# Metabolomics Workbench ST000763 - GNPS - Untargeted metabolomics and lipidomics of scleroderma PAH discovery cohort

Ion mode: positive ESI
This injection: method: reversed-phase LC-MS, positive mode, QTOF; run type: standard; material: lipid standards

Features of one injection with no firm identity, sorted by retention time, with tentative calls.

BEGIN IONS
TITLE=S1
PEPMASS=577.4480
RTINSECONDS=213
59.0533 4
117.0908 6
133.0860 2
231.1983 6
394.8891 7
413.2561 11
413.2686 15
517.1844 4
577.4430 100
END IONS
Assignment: Ion formula probably C35H61O6+.

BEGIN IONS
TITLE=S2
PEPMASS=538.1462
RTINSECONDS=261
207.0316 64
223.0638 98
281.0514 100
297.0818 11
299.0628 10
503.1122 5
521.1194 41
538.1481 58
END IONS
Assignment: Reads as siloxane background ion. Confidence 0.95.

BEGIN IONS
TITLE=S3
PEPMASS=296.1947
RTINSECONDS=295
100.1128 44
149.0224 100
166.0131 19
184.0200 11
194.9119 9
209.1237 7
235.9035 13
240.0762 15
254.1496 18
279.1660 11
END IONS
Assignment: Mass differences fit C3H6 to 254.1496. By mass alone: 100.1128 C6H14N+.
